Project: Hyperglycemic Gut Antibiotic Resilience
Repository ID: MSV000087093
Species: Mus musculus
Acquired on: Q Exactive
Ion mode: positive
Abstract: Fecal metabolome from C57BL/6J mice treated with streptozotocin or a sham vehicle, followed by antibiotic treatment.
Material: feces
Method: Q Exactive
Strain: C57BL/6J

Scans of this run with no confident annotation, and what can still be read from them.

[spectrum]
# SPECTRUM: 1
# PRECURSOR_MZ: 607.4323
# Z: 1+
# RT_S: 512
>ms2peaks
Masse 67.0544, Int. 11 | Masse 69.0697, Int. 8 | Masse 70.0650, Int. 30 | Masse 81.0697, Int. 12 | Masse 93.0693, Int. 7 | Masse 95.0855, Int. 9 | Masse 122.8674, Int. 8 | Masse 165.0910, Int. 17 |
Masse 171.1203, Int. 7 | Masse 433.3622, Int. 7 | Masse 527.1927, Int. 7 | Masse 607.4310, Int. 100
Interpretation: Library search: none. Formula candidates: C34H59N2O7+ (score 0.21, explains 77%). Small ions: 165.0910 C10H13O2+, 95.0855 C7H11+, 93.0693 C7H9+, 81.0697 C6H9+, 70.0650 C4H8N+, 69.0697 C5H9+, 67.0544 C5H7+. Commonly read as 70.0650 (proline immonium), though other structures fit.

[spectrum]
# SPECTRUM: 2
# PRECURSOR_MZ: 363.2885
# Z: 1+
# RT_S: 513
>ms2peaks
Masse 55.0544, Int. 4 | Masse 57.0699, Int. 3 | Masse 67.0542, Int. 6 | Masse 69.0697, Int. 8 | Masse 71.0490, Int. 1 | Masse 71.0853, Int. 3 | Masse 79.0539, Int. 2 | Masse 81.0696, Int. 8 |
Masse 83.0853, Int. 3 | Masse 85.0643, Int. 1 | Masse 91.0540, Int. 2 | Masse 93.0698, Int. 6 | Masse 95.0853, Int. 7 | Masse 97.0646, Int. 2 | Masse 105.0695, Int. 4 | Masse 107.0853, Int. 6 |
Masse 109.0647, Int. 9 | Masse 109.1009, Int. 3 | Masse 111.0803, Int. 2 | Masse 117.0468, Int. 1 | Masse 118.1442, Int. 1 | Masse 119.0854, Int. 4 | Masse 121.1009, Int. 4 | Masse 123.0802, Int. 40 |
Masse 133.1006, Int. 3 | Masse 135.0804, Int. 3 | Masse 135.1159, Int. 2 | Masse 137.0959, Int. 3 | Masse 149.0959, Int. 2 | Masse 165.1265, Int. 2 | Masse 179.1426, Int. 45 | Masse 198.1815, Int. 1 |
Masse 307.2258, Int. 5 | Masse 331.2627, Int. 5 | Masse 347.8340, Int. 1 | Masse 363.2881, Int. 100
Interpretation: Tentatively methyl 11-(3,4-dimethyl-5-pentylfuran-2-yl)undec-10-enoate, CCCCCc1oc(C=CCCCCCCCCC(=O)OC)c(C)c1C or a related isomer (C23H38O3, [M+H]+). (p = 0.57).
Ranked candidates for C23H38O3 [M+H]+: methyl 11-(3,4-dimethyl-5-pentylfuran-2-yl)undec-10-enoate, CCCCCc1oc(C=CCCCCCCCCC(=O)OC)c(C)c1C (57%); none of these (43%)
Peak formulas, by exact mass: 55.0544 C4H7+; 57.0699 C4H9+; 67.0542 C5H7+; 69.0697 C5H9+; 71.0853 C5H11+; 79.0539 C6H7+; 81.0696 C6H9+; 83.0853 C6H11+; 93.0698 C7H9+; 95.0853 C7H11+; 97.0646 C6H9O+; 105.0695 C8H9+; 107.0853 C8H11+; 109.0647 C7H9O+; 109.1009 C8H13+; 119.0854 C9H11+; 121.1009 C9H13+; 123.0802 C8H11O+; 133.1006 C10H13+; 135.0804 C9H11O+; 137.0959 C9H13O+; 179.1426 C12H19O+; 307.2258 C19H31O3+ loss of C4H8; 331.2627 C22H35O2+ loss of CH4O; 363.2881 C23H39O3+ precursor

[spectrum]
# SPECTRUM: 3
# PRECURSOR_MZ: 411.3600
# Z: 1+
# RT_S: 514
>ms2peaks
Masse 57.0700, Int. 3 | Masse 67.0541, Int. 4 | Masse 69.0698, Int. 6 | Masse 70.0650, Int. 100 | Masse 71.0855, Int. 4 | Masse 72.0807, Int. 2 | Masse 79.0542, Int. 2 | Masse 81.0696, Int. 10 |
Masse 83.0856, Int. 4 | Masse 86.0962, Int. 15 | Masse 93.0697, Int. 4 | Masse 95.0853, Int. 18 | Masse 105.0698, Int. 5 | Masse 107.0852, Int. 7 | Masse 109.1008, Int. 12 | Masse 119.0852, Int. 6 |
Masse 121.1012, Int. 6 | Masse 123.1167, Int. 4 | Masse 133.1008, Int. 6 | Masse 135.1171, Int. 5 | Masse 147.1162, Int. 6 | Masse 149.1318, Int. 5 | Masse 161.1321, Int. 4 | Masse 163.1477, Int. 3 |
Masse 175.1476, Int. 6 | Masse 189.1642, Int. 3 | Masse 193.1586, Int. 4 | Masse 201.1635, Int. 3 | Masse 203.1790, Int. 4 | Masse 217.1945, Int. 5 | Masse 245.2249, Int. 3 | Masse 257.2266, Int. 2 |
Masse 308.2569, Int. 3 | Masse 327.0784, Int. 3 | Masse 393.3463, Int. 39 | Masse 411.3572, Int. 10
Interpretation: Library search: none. No formula scored well. Small ions: 147.1162 C11H15+, 133.1008 C10H13+, 121.1012 C9H13+, 119.0852 C9H11+, 109.1008 C8H13+, 107.0852 C8H11+, 95.0853 C7H11+, 86.0962 C5H12N+, 81.0696 C6H9+, 70.0650 C4H8N+, 69.0698 C5H9+. Commonly read as 70.0650 (proline immonium), though other structures fit.

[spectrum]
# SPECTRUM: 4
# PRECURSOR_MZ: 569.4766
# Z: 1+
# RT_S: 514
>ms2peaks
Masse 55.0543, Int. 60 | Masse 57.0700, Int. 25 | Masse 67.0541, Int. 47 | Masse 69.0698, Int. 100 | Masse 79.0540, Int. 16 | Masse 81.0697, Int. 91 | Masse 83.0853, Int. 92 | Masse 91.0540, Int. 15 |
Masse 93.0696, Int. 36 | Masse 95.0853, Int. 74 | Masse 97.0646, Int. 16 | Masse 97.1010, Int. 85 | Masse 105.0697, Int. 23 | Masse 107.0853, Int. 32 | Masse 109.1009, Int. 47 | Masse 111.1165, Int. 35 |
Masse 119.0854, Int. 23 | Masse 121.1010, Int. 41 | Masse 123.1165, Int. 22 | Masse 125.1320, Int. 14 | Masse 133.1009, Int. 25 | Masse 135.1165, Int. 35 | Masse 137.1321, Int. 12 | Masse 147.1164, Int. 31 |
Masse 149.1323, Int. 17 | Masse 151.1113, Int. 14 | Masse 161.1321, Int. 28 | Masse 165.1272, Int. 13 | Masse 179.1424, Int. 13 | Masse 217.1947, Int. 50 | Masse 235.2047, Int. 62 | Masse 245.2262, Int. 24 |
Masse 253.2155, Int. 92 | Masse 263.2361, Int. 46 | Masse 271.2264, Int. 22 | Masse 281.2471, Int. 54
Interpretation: Best ion formula, uncertain: C34H65O6+. (p = 0.85).
Peak formulas, by exact mass: 55.0543 C4H7+; 57.0700 C4H9+; 67.0541 C5H7+; 69.0698 C5H9+; 79.0540 C6H7+; 81.0697 C6H9+; 83.0853 C6H11+; 91.0540 C7H7+; 93.0696 C7H9+; 95.0853 C7H11+; 97.0646 C6H9O+; 97.1010 C7H13+; 105.0697 C8H9+; 107.0853 C8H11+; 109.1009 C8H13+; 111.1165 C8H15+; 119.0854 C9H11+; 121.1010 C9H13+; 123.1165 C9H15+; 125.1320 C9H17+; 133.1009 C10H13+; 135.1165 C10H15+; 137.1321 C10H17+; 147.1164 C11H15+; 149.1323 C11H17+; 151.1113 C10H15O+; 161.1321 C12H17+; 165.1272 C11H17O+; 179.1424 C12H19O+; 217.1947 C16H25+; 235.2047 C16H27O+; 245.2262 C18H29+; 253.2155 C16H29O2+; 263.2361 C18H31O+; 271.2264 C16H31O3+; 281.2471 C18H33O2+

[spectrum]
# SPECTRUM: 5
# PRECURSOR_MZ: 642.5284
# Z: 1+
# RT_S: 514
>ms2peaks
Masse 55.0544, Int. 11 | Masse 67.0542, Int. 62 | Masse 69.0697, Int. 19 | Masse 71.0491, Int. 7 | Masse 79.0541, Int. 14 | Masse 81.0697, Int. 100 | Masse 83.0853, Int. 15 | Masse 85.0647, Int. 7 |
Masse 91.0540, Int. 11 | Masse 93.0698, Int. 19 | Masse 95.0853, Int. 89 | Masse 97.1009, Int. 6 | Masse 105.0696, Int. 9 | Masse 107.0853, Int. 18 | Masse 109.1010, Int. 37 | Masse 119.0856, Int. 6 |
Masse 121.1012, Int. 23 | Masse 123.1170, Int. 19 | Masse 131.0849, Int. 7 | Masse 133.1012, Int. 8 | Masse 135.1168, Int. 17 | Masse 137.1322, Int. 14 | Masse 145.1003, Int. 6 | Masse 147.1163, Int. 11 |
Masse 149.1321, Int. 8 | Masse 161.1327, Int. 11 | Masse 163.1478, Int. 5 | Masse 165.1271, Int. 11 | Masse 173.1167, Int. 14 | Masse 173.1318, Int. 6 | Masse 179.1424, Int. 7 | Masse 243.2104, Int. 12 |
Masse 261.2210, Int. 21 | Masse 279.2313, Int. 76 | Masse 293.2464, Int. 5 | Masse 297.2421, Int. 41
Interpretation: Best ion formula, uncertain: C37H72NO7+. (p = 0.52).
Peak formulas, by exact mass: 55.0544 C4H7+; 67.0542 C5H7+; 69.0697 C5H9+; 71.0491 C4H7O+; 79.0541 C6H7+; 81.0697 C6H9+; 83.0853 C6H11+; 85.0647 C5H9O+; 91.0540 C7H7+; 93.0698 C7H9+; 95.0853 C7H11+; 97.1009 C7H13+; 105.0696 C8H9+; 107.0853 C8H11+; 109.1010 C8H13+; 119.0856 C9H11+; 121.1012 C9H13+; 123.1170 C9H15+; 131.0849 C10H11+; 133.1012 C10H13+; 135.1168 C10H15+; 137.1322 C10H17+; 145.1003 C11H13+; 147.1163 C11H15+; 149.1321 C11H17+; 161.1327 C12H17+; 163.1478 C12H19+; 165.1271 C11H17O+; 173.1167 C9H17O3+; 173.1318 C13H17+; 179.1424 C12H19O+; 243.2104 C18H27+; 261.2210 C18H29O+; 279.2313 C18H31O2+; 293.2464 C19H33O2+; 297.2421 C18H33O3+

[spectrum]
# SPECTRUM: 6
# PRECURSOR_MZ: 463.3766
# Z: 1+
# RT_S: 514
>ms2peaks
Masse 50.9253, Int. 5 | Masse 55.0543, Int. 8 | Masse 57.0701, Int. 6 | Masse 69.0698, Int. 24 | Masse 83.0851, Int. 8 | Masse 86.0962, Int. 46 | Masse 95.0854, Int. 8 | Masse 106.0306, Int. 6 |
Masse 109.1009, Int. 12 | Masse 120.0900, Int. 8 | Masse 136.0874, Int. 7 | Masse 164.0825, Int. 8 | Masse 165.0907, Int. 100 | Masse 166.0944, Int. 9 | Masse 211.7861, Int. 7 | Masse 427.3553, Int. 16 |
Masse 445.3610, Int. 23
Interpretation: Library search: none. No formula scored well. Neutral losses: 2 H2O to 427.3553. Small ions: 109.1009 C8H13+, 95.0854 C7H11+, 86.0962 C5H12N+, 83.0851 C6H11+, 69.0698 C5H9+, 57.0701 C4H9+, 55.0543 C4H7+. Commonly read as 86.0962 (leucine or isoleucine immonium), though other structures fit.

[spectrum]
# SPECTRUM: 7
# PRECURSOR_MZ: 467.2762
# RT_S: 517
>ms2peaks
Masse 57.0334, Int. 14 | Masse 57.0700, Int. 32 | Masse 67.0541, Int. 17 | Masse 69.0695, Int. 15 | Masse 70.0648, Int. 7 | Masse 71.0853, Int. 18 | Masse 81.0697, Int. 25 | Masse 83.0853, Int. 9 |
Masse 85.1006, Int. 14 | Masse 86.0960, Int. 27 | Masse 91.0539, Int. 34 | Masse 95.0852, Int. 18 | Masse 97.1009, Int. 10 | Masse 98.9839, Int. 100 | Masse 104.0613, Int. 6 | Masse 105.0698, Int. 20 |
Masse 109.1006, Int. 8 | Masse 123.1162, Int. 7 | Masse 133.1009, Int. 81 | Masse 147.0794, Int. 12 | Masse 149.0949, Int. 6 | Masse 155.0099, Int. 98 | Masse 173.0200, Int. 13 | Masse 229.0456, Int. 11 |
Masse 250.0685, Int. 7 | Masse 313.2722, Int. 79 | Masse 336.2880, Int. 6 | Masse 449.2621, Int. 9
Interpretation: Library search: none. No formula scored well. Small ions: 133.1009 C10H13+, 123.1162 C9H15+, 109.1006 C8H13+, 105.0698 C8H9+, 97.1009 C7H13+, 95.0852 C7H11+, 91.0539 C7H7+, 86.0960 C5H12N+, 85.1006 C6H13+, 83.0853 C6H11+, 81.0697 C6H9+, 71.0853 C5H11+, 70.0648 C4H8N+, 69.0695 C5H9+, 67.0541 C5H7+, 57.0700 C4H9+, 57.0334 C3H5O+. Commonly read as 91.0539 (benzyl or tropylium), 86.0960 (leucine or isoleucine immonium), though other structures fit.

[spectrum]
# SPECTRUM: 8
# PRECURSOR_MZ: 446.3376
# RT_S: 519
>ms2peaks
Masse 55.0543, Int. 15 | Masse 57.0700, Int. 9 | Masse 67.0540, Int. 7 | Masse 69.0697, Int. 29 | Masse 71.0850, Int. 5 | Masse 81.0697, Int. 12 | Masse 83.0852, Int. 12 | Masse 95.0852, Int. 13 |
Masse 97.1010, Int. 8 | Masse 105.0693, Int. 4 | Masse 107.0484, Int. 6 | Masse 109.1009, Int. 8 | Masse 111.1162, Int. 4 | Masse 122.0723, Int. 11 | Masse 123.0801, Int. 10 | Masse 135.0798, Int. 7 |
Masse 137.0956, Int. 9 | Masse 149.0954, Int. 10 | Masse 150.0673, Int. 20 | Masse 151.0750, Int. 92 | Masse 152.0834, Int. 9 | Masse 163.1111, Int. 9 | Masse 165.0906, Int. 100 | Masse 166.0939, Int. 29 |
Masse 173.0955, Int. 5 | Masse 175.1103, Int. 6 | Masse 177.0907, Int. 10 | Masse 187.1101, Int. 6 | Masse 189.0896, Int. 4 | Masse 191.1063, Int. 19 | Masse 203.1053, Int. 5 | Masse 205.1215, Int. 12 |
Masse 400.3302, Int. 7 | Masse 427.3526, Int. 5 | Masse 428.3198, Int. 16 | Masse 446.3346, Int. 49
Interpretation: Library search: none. Formula candidates: C26H44N3O3+ (score 0.85, explains 89%); C24H49NO4P+ (score 0.14, explains 89%). Top candidate: [M+H]+ of C26H43N3O3. Under C26H44N3O3+: fragments: 400.3302 C25H42N3O+, 205.1215 C13H17O2+, 203.1053 C13H15O2+, 191.1063 C12H15O2+, 177.0907 C11H13O2+, 173.0955 C12H13O+, 165.0906 C10H13O2+, 163.1111 C11H15O+, 151.0750 C9H11O2+, 149.0954 C10H13O+, 137.0956 C9H13O+, 135.0798 C9H11O+, 123.0801 C8H11O+, 111.1162 C8H15+, 109.1009 C8H13+, 107.0484 C7H7O+, 105.0693 C8H9+, 97.1010 C7H13+, 95.0852 C7H11+, 83.0852 C6H11+, 81.0697 C6H9+, 71.0850 C5H11+, 69.0697 C5H9+, 67.0540 C5H7+, 57.0700 C4H9+, 55.0543 C4H7+.
